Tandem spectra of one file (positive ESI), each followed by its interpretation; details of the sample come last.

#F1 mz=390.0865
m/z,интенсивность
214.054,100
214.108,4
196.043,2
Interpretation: Ion formula probably C15H20NO9S+. Estimated probability 0.66. Energy setting: 20.
Fragment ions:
- 214.054 C9H12NO3S+

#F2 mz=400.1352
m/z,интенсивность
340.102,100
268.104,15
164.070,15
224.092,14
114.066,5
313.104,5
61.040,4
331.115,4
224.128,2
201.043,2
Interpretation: Formula candidates: C16H22N3O9+ (score 0.56, explains 78%). Assuming C16H22N3O9+: fragments: 340.102 C15H18NO8+, 313.104 C13H17N2O7+, 268.104 C9H18NO8+, 224.092 C11H14NO4+, 164.070 C9H10NO2+, 114.066 C4H8N3O+. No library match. Energy setting: 20.

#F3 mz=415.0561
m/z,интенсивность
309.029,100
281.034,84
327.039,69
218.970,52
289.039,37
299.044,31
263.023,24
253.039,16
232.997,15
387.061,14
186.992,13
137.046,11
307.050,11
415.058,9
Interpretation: Neutral losses: CO to 387.061. Formula candidates: C14H15N4O9S+ (score 0.62, explains 93%). The first would be C14H14N4O9S as [M+H]+. Assuming C14H15N4O9S+: fragment formulas: 387.061 C13H15N4O8S+, 327.039 C11H11N4O6S+, 307.050 C12H11N4O4S+, 289.039 C12H9N4O3S+, 253.039 C9H9N4O3S+, 218.970 C5H3N2O6S+, 137.046 C5H5N4O+. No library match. Energy setting: 20.

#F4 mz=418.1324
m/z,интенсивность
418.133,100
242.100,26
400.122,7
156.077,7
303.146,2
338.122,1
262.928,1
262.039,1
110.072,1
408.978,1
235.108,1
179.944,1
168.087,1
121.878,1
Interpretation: Ion formula probably C15H25NNaO11+. Estimated probability 0.86. Energy setting: 20.
Ranked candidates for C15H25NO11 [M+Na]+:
- GPL-25 terminal disaccharide, COC1C(OC2C(C(=O)O)OC(O)C(O)C2O)OC(C)C(NC(C)=O)C1O (11%)
- CC(=O)NC1C(C)OC(CO)C(O)C1OC1OC(C(=O)O)C(O)C(O)C1O (5%)
- none of these (84%)
Fragment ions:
- 418.133 precursor
- 400.122 C15H23NNaO10+ (H2O lost)
- 338.122 C14H21NNaO7+ (CH4O4 lost)
- 242.100 C9H17NNaO5+

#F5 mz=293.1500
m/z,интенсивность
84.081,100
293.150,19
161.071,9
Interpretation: Likely formula C15H20N2O4 ([M+H]+, ion C15H21N2O4+). Estimated probability 0.70. Energy setting: 25.
Fragment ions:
- 293.150 precursor
- 161.071 C9H9N2O+
- 84.081 C5H10N+

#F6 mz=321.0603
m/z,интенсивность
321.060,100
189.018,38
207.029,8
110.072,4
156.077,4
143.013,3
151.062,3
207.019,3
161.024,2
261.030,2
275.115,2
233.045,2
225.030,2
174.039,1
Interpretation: Neutral losses: C5H8O4 to 189.018. Low-mass fragments fit 156.077 C6H10N3O2+, 151.062 C6H7N4O+, 110.072 C5H8N3+. No confident formula. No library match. Energy setting: 25.

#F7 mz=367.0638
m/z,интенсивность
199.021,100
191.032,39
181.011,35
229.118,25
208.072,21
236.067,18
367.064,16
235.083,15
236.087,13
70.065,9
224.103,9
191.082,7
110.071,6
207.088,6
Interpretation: Ion formula probably C14H16NaO10+. Estimated probability 0.57. Energy setting: 25.
Fragment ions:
- 367.064 precursor
- 199.021 C6H8NaO6+
- 191.032 C8H8NaO4+
- 181.011 C6H6NaO5+

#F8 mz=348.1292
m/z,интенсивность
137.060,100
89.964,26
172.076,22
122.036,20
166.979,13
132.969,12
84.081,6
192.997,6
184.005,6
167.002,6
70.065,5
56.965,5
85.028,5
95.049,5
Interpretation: Ion formula probably C14H22NO9+. Estimated probability 0.86. Energy setting: 60.
Fragment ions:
- 172.076 C11H10NO+
- 137.060 C8H9O2+
- 122.036 C7H6O2+•
- 95.049 C6H7O+
- 85.028 C4H5O2+
- 84.081 C5H10N+
- 70.065 C4H8N+

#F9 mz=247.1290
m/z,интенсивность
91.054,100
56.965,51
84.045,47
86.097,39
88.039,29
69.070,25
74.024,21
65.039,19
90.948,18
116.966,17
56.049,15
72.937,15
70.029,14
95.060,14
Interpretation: Low-mass fragments fit 95.060 C5H7N2+, 91.054 C7H7+, 88.039 C3H6NO2+, 86.097 C5H12N+, 84.045 C4H6NO+, 74.024 C2H4NO2+, 70.029 C3H4NO+, 69.070 C5H9+, 65.039 C5H5+, 56.049 C3H6N+. No confident formula. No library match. Energy setting: 80.

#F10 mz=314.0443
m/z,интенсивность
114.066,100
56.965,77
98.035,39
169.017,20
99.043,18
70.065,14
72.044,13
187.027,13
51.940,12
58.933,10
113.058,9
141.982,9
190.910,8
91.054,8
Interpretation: Low-mass fragments fit 114.066 C4H8N3O+, 98.035 C3H4N3O+, 91.054 C7H7+, 72.044 C3H6NO+, 70.065 C4H8N+. No confident formula. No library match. Energy setting: 80.

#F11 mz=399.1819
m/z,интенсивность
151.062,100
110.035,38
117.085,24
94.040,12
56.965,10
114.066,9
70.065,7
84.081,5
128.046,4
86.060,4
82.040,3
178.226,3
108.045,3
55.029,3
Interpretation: Low-mass fragments fit 151.062 C6H7N4O+, 114.066 C4H8N3O+, 110.035 C4H4N3O+, 94.040 C4H4N3+, 70.065 C4H8N+. Formula candidates: C24H23N4O2+ (score 0.36, explains 80%). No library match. Energy setting: 80.

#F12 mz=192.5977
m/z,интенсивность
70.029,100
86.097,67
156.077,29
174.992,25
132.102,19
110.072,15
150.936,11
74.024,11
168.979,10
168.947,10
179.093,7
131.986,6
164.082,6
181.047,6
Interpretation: No confident formula. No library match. Energy setting: 10.

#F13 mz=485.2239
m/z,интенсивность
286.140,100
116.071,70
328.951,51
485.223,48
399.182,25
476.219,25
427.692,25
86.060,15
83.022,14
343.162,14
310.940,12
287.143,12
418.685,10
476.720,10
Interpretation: Low-mass fragments fit 116.071 C5H10NO2+, 86.060 C4H8NO+. No confident formula. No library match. Energy setting: 20.

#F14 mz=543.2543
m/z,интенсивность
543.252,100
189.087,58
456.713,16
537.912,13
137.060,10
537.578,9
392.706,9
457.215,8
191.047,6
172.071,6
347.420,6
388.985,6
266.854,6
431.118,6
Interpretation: No confident formula. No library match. Energy setting: 20.

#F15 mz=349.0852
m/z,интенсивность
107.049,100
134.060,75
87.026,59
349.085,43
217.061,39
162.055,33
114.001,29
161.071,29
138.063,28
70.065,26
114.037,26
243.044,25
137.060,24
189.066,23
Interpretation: Likely formula C16H16N2O5S ([M+H]+, ion C16H17N2O5S+). Estimated probability 0.85. Energy setting: 40.
Fragment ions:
- 349.085 precursor
- 243.044 C9H11N2O4S+
- 217.061 C11H9N2O3+
- 189.066 C10H9N2O2+
- 162.055 C9H8NO2+
- 161.071 C9H9N2O+
- 137.060 C8H9O2+
- 134.060 C8H8NO+
- 114.037 C5H8NS+
- 114.001 C4H4NOS+
- 107.049 C7H7O+
- 87.026 C4H7S+
- 70.065 C4H8N+

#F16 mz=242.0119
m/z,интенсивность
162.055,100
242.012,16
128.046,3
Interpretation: Ion formula probably C9H8NO5S+. Estimated probability 0.66. Energy setting: 20.
Fragment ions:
- 242.012 precursor
- 162.055 C9H8NO2+ (SO3 lost)

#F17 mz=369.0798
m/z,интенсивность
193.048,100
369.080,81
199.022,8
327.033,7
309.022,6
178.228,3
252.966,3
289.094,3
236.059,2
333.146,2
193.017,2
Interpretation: Likely formula C14H18O10 ([M+Na]+, ion C14H18NaO10+). Likely class: Organooxygen compounds. Estimated probability 0.89. Energy setting: 15.
Fragment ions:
- 369.080 precursor
- 327.033 C11H12NaO10+ (C3H6 lost)
- 309.022 C11H10NaO9+ (C3H8O lost)
- 199.022 C6H8NaO6+
- 193.048 C8H10NaO4+

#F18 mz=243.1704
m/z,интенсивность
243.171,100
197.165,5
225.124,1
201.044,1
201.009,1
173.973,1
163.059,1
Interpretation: Likely formula C12H22N2O3 ([M+H]+, ion C12H23N2O3+). Estimated probability 0.76. Energy setting: 20.
Fragment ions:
- 243.171 precursor
- 197.165 C11H21N2O+ (CH2O2 lost)

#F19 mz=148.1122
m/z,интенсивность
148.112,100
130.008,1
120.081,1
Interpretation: Likely formula C10H13N ([M+H]+, ion C10H14N+). Energy setting: 10.

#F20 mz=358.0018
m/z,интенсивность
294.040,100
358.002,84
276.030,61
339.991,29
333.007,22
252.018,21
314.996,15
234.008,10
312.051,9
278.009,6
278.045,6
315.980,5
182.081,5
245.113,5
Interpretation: Reads as metal adduct ion. Estimated probability 0.52. Energy setting: 20.

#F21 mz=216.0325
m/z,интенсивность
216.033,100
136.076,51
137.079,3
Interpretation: Ion formula probably C8H10NO4S+. Estimated probability 0.66. Energy setting: 10.
Fragment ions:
- 216.033 precursor
- 136.076 C8H10NO+ (SO3 lost)

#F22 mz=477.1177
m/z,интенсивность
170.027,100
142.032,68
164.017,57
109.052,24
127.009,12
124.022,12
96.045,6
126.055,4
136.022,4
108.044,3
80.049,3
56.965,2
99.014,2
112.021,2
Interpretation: Low-mass fragments fit 96.045 C5H6NO+. Formula candidates: C18H25N2O11S+ (score 0.12, explains 97%). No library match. Energy setting: 80.

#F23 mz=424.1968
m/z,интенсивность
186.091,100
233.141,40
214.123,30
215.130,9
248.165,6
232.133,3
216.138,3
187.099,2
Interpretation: Formula candidates: C21H30NO8+ (score 0.85, explains 96%). Assuming C21H30NO8+: fragment formulas: 248.165 C15H22NO2+, 214.123 C14H16NO+, 186.091 C12H12NO+. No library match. Energy setting: 80.

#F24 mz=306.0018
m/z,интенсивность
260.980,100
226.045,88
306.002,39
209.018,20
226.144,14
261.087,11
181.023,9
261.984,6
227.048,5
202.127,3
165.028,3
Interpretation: Neutral losses: CH3NO to 260.980, SO3 to 226.045. No confident formula. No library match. Energy setting: 25.

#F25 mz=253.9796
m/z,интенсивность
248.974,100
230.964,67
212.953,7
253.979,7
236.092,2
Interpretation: Reads as inorganic or metal-containing ion. Estimated probability 0.80. Energy setting: 10.

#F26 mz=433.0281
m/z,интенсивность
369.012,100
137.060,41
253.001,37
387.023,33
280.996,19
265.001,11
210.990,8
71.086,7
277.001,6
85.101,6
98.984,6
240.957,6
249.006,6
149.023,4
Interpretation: Neutral losses: CH2O2 to 387.023, CH2O2 + H2O to 369.012. Low-mass fragments fit 137.060 C8H9O2+, 85.101 C6H13+, 71.086 C5H11+. Formula candidates: C15H14ClN2O11+ (score 0.27, explains 96%); C14H14N2O12P+ (score 0.16, explains 96%). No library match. Energy setting: 20.

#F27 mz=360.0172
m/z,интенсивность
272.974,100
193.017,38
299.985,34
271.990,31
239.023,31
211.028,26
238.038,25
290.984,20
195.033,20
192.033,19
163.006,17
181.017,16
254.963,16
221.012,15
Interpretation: Reads as metal adduct ion. Estimated probability 0.62. Energy setting: 50.

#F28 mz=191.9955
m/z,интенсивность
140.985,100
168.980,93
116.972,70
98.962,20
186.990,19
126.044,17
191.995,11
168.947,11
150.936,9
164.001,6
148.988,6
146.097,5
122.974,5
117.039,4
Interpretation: Reads as inorganic or metal-containing ion. Estimated probability 0.65. Energy setting: 20.

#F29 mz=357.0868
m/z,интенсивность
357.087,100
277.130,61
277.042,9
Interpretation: Likely formula C13H16N4O6S ([M+H]+, ion C13H17N4O6S+). A better scan would help confirm this. Estimated probability 0.92. Energy setting: 10.
Ranked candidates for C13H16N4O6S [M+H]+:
- COc1cc(Cc2cnc(N)nc2N)cc(OC)c1OS(=O)(=O)O (in silico) (14%)
- none of these (86%)
Fragment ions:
- 357.087 precursor
- 277.130 C13H17N4O3+ (SO3 lost)

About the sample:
Study organism: Homo sapiens
Title: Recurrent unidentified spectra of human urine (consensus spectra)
